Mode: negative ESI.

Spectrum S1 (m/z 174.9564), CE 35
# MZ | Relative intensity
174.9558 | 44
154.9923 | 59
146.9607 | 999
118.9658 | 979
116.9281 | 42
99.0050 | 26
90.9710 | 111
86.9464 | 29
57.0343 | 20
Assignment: Likely calcium adduct ion: CaC3H3O6-. (p = 0.89). Retention 342 s.

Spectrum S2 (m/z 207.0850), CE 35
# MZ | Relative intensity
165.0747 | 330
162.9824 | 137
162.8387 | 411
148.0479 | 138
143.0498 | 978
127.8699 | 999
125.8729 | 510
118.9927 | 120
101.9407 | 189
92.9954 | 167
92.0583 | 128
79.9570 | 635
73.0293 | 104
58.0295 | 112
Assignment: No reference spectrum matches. Formula: undetermined. Neutral losses: C2H2O to 165.0747. The spectrum may be mixed. Retention 341 s.

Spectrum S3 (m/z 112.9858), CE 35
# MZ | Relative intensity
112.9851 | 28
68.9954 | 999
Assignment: Likely Trifluoroacetic acid, O=C(O)C(F)(F)F (C2HF3O2, [M-H]-). This scan alone may not settle the call. (p = 0.77). Retention 341 s.
Structure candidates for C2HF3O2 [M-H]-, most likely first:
  Trifluoroacetic acid, O=C(O)C(F)(F)F 0.77
  not listed 0.23

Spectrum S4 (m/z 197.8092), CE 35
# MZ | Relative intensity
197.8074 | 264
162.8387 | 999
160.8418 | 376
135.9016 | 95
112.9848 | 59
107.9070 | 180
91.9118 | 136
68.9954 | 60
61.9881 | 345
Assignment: Likely inorganic or metal-containing ion. This scan alone may not settle the call. (p = 0.77). Retention 342 s.

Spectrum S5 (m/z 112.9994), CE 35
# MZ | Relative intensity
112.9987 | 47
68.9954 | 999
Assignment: Composition C3HN2O3-; not identified further. Much of the strong signal is not assigned to this ion. The spectrum may be mixed. Retention 341 s.

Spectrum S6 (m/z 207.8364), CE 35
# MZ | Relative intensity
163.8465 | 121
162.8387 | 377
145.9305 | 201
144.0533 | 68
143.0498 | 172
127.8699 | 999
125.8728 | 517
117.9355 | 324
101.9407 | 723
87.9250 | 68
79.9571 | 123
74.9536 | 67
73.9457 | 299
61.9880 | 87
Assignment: Likely inorganic or metal-containing ion. (p = 0.80) The spectrum may be mixed. Retention 342 s.

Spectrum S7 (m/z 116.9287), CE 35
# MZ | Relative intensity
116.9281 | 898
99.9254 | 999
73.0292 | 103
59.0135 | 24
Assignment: Likely inorganic or metal-containing ion. This scan alone may not settle the call. (p = 0.78). Retention 341 s.

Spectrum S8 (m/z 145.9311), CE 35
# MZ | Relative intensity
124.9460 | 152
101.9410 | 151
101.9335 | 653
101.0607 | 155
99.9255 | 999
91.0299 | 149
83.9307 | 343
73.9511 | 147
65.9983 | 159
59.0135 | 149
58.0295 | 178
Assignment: Likely inorganic or metal-containing ion. (p = 0.80). Retention 341 s.

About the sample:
Species: Homo sapiens
MS platform: Thermo Orbitrap Fusion Lumos Tribrid
Method: reversed-phase negative mode
Clinical group: leukemia
Material: pre-infusion CD19 CAR-T cells
Run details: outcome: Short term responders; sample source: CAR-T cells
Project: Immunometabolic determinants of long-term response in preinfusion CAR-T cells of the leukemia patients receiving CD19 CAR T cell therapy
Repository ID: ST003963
